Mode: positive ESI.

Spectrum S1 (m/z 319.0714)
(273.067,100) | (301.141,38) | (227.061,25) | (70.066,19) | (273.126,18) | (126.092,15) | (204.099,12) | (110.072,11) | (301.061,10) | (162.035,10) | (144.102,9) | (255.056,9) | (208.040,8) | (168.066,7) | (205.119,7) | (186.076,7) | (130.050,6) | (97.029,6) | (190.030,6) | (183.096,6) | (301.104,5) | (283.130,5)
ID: Mass differences fit CH2O2 to 273.067. By mass alone: 144.102 C7H14NO2+, 130.050 C5H8NO3+, 126.092 C7H12NO+, 110.072 C5H8N3+, 97.029 C5H5O2+, 70.066 C4H8N+. Commonly read as 70.066 (proline immonium), though other structures fit. Observed at 2.8 min.

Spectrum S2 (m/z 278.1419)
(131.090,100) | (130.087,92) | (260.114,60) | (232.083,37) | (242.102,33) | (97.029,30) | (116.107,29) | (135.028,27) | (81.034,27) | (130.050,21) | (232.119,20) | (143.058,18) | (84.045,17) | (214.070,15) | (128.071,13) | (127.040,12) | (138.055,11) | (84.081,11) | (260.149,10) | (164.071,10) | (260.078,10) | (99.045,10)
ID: By mass alone: 130.087 C6H12NO2+, 130.050 C5H8NO3+, 128.071 C6H10NO2+, 116.107 C6H14NO+, 99.045 C5H7O2+, 84.081 C5H10N+, 84.045 C4H6NO+. Commonly read as 84.045 (glutamate or glutamine fragment), though other structures fit. Observed at 2.8 min.

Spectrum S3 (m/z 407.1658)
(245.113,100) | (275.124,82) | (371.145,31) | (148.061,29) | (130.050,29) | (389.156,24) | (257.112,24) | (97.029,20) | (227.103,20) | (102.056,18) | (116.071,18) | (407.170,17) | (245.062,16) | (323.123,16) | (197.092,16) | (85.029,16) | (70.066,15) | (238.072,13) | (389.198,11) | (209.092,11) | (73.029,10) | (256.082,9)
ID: Likely formula C16H26N2O10 ([M+H]+, ion C16H27N2O10+). Observed at 2.8 min.
Fragment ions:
  407.170: C16H27N2O10+ (precursor)
  389.156: C16H25N2O9+
  275.124: C11H19N2O6+
  256.082: C11H14NO6+
  245.113: C10H17N2O5+
  245.062: C5H13N2O9+
  227.103: C10H15N2O4+
  209.092: C10H13N2O3+
  197.092: C9H13N2O3+
  148.061: C5H10NO4+
  130.050: C5H8NO3+
  116.071: C5H10NO2+
  102.056: C4H8NO2+
  97.029: C5H5O2+
  85.029: C4H5O2+
  73.029: C3H5O2+
  70.066: C4H8N+

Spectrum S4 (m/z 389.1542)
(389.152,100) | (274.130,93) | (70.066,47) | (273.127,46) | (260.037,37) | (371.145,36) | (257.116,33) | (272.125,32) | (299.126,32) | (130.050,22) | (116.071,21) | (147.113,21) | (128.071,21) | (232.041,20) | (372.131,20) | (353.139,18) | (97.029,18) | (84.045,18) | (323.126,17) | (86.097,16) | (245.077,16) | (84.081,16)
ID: Mass differences fit H2O to 371.145. By mass alone: 147.113 C6H15N2O2+, 130.050 C5H8NO3+, 128.071 C6H10NO2+, 116.071 C5H10NO2+, 97.029 C5H5O2+, 86.097 C5H12N+, 84.081 C5H10N+, 84.045 C4H6NO+, 70.066 C4H8N+. Commonly read as 86.097 (leucine or isoleucine immonium), 84.081 (lysine or pipecolate immonium), 84.045 (glutamate or glutamine fragment), though other structures fit. Observed at 2.8 min.

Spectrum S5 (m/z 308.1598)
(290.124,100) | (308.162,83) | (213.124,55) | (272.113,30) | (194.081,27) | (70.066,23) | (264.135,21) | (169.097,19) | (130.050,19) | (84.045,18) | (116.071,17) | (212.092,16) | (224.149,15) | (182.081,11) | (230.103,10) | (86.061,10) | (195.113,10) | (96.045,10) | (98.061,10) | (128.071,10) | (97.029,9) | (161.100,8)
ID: By mass alone: 130.050 C5H8NO3+, 128.071 C6H10NO2+, 116.071 C5H10NO2+, 98.061 C5H8NO+, 97.029 C5H5O2+, 96.045 C5H6NO+, 86.061 C4H8NO+, 84.045 C4H6NO+, 70.066 C4H8N+. Commonly read as 84.045 (glutamate or glutamine fragment), 70.066 (proline immonium), though other structures fit. Observed at 2.8 min.

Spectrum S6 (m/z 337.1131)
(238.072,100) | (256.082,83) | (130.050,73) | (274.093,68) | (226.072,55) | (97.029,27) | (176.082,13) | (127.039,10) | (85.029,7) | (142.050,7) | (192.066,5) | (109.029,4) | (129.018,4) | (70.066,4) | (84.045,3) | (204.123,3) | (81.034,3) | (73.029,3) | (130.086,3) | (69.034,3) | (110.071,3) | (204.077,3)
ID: By mass alone: 142.050 C6H8NO3+, 130.050 C5H8NO3+, 127.039 C6H7O3+, 97.029 C5H5O2+, 85.029 C4H5O2+. Tentative formulas, best first: C14H17N4O6+ 0.31. Observed at 2.8 min.

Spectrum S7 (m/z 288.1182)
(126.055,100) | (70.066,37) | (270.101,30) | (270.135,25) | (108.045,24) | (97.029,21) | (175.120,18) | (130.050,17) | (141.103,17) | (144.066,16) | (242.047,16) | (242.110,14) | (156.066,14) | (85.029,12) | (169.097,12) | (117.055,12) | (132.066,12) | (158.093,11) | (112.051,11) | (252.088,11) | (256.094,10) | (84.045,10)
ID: By mass alone: 158.093 C6H12N3O2+, 144.066 C6H10NO3+, 141.103 C7H13N2O+, 132.066 C5H10NO3+, 130.050 C5H8NO3+, 126.055 C6H8NO2+, 117.055 C5H9O3+, 112.051 C4H6N3O+, 108.045 C6H6NO+, 97.029 C5H5O2+, 85.029 C4H5O2+, 84.045 C4H6NO+, 70.066 C4H8N+. Commonly read as 70.066 (proline immonium), though other structures fit. Observed at 2.8 min.

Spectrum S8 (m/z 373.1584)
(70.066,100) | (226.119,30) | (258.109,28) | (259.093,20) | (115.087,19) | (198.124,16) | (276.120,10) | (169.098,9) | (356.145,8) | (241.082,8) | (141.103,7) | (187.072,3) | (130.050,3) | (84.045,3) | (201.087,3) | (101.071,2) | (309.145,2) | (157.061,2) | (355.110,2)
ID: By mass alone: 169.098 C8H13N2O2+, 141.103 C7H13N2O+, 115.087 C5H11N2O+, 70.066 C4H8N+. Commonly read as 70.066 (proline immonium), though other structures fit. Observed at 2.8 min.

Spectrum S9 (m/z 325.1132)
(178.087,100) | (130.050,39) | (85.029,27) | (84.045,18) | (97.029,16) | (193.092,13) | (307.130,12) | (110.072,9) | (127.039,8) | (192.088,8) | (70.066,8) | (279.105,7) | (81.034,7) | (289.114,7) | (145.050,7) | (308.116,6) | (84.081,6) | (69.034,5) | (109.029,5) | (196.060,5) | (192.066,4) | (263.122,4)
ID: By mass alone: 130.050 C5H8NO3+, 110.072 C5H8N3+, 97.029 C5H5O2+, 85.029 C4H5O2+, 84.081 C5H10N+, 84.045 C4H6NO+, 81.034 C5H5O+, 70.066 C4H8N+, 69.034 C4H5O+. Commonly read as 84.045 (glutamate or glutamine fragment), though other structures fit. Observed at 2.8 min.

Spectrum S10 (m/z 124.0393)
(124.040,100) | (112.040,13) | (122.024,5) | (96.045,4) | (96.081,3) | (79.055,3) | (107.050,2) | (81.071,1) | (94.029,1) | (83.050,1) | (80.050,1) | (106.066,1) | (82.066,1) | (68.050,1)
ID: Likely formula C6H5NO2 ([M+H]+, ion C6H6NO2+). This scan alone may not settle the call. Observed at 2.8 min.
Fragment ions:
  124.040: C6H6NO2+ (precursor)
  96.045: C5H6NO+
  94.029: C5H4NO+
  80.050: C5H6N+

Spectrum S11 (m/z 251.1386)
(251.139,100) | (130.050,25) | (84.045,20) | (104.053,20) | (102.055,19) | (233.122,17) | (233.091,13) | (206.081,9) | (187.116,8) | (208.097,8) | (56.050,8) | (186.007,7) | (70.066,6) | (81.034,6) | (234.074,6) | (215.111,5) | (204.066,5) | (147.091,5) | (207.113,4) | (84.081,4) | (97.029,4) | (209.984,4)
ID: Mass differences fit C2H7N to 206.081. By mass alone: 130.050 C5H8NO3+, 102.055 C4H8NO2+, 97.029 C5H5O2+, 84.081 C5H10N+, 84.045 C4H6NO+, 81.034 C5H5O+, 70.066 C4H8N+, 56.050 C3H6N+. Commonly read as 84.081 (lysine or pipecolate immonium), 84.045 (glutamate or glutamine fragment), 70.066 (proline immonium), though other structures fit. Observed at 2.8 min.

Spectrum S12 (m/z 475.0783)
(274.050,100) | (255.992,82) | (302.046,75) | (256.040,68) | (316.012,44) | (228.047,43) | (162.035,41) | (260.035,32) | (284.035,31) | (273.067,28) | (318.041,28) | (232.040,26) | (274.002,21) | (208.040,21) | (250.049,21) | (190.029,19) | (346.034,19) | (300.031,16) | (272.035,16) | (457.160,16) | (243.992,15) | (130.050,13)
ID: Reads as iron adduct ion (FeC17H25NO11+). Observed at 2.8 min.

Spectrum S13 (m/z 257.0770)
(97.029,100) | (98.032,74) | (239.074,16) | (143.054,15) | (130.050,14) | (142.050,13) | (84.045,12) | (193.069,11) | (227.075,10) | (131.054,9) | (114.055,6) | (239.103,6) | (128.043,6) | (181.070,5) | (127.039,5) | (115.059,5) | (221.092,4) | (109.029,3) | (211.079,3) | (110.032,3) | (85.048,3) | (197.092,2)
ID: By mass alone: 142.050 C6H8NO3+, 130.050 C5H8NO3+, 127.039 C6H7O3+, 114.055 C5H8NO2+, 97.029 C5H5O2+, 84.045 C4H6NO+. Observed at 2.8 min.

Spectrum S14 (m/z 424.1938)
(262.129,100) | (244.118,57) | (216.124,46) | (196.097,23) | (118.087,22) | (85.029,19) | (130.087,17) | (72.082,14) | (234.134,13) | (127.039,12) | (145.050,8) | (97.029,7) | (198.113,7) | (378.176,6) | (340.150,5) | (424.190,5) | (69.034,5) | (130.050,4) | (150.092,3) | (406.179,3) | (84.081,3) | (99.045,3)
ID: By mass alone: 130.087 C6H12NO2+, 127.039 C6H7O3+, 118.087 C5H12NO2+, 97.029 C5H5O2+, 85.029 C4H5O2+, 72.082 C4H10N+. Tentative formulas, best first: C19H31NNaO8+ 0.23. Observed at 2.8 min.

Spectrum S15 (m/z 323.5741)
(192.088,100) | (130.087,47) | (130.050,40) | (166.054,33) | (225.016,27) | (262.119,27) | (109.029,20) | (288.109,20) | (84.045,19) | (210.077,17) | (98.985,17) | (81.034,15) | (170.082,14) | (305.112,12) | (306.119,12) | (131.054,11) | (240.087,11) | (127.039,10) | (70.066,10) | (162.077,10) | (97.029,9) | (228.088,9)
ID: By mass alone: 109.029 C6H5O2+, 97.029 C5H5O2+, 84.045 C4H6NO+, 81.034 C5H5O+, 70.066 C4H8N+. Commonly read as 84.045 (glutamate or glutamine fragment), though other structures fit. Observed at 2.8 min.

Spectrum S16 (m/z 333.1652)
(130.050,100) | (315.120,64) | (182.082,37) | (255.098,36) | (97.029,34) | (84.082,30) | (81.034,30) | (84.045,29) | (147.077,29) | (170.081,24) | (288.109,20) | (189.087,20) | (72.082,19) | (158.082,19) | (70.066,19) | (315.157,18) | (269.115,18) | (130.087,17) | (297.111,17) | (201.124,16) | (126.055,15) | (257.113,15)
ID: Mass differences fit H2O to 315.157, C2H7N to 288.109, C5H8O4 to 201.124, C8H13NO5 to 130.087. By mass alone: 158.082 C7H12NO3+, 147.077 C5H11N2O3+, 130.087 C6H12NO2+, 130.050 C5H8NO3+, 126.055 C6H8NO2+, 97.029 C5H5O2+, 84.082 C5H10N+, 84.045 C4H6NO+, 81.034 C5H5O+, 72.082 C4H10N+, 70.066 C4H8N+. Commonly read as 84.082 (lysine or pipecolate immonium), 84.045 (glutamate or glutamine fragment), 70.066 (proline immonium), though other structures fit. Observed at 2.8 min.

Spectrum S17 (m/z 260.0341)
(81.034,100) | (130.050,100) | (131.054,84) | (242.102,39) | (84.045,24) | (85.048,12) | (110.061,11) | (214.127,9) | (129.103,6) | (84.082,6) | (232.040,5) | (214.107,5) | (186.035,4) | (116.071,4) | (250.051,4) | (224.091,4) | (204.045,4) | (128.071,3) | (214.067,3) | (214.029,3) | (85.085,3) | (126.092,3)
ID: By mass alone: 130.050 C5H8NO3+, 110.061 C6H8NO+, 84.082 C5H10N+, 84.045 C4H6NO+, 81.034 C5H5O+. Commonly read as 84.045 (glutamate or glutamine fragment), though other structures fit. Observed at 2.8 min.

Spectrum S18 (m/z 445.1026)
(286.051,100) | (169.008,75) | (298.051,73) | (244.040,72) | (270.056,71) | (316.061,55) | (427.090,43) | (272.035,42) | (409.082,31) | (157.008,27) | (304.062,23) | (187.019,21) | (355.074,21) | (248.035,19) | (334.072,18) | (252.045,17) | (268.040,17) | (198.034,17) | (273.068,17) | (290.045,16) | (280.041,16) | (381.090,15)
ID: Mass differences fit C5H7NO3 to 316.061. Tentative formulas, best first: C16H21N4O9S+ 0.30. Observed at 2.8 min.

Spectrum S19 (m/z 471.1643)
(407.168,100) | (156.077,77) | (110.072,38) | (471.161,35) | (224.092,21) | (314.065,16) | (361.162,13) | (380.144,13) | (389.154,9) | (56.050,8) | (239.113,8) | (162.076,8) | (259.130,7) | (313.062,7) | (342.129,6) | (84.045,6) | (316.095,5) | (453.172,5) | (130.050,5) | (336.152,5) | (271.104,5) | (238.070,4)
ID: By mass alone: 156.077 C6H10N3O2+, 110.072 C5H8N3+, 84.045 C4H6NO+, 56.050 C3H6N+. Commonly read as 110.072 (histidine immonium), though other structures fit. Observed at 2.8 min.

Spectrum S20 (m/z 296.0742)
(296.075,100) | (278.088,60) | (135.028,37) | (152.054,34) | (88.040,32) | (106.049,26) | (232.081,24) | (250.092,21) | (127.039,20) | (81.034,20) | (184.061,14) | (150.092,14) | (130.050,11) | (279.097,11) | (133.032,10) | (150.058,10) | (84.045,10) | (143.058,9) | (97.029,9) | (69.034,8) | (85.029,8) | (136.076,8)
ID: By mass alone: 130.050 C5H8NO3+, 127.039 C6H7O3+, 97.029 C5H5O2+, 88.040 C3H6NO2+, 85.029 C4H5O2+, 84.045 C4H6NO+, 81.034 C5H5O+, 69.034 C4H5O+. Commonly read as 84.045 (glutamate or glutamine fragment), though other structures fit. Observed at 2.8 min.

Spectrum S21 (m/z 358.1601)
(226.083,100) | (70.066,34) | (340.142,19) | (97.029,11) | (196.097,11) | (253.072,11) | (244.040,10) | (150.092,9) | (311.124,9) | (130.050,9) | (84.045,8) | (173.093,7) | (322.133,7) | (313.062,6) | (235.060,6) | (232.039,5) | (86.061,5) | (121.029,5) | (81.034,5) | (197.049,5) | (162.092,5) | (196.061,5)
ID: Tentative formulas, best first: C15H24N3O7+ 0.71. If right, neutral C15H23N3O7, [M+H]+. If C15H24N3O7+: fragment formulas: 311.124 C14H19N2O6+, 253.072 C12H13O6+, 235.060 C12H11O5+, 226.083 C9H12N3O4+, 196.097 C10H14NO3+, 196.061 C9H10NO4+, 173.093 C7H13N2O3+, 162.092 C10H12NO+, 150.092 C9H12NO+, 130.050 C5H8NO3+, 121.029 C7H5O2+, 97.029 C5H5O2+, 86.061 C4H8NO+, 84.045 C4H6NO+, 81.034 C5H5O+, 70.066 C4H8N+. Observed at 2.8 min.

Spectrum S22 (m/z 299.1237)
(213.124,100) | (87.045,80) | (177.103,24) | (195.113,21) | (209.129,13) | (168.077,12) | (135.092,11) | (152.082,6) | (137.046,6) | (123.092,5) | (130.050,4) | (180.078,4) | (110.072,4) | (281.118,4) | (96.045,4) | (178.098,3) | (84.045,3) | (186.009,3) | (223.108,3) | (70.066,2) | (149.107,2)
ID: Ion formula probably C13H19N2O6+. Observed at 2.8 min.
Fragment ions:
  213.124: C10H17N2O3+
  209.129: C11H17N2O2+
  195.113: C10H15N2O2+
  177.103: C10H13N2O+
  137.046: C4H9O5+
  135.092: C8H11N2+
  130.050: C5H8NO3+
  123.092: C7H11N2+
  87.045: C4H7O2+

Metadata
Source given for the study: cereal vinegar sediment (food)
Acquired on: Q Exactive HF-X
Extract: 80% methanol
Material: cereal vinegar sediment
Method: positive mode, HSS T3, Q Exactive HF-X
Dataset: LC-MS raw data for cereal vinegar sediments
Tags: cereal vinegar sediment, LC-MS
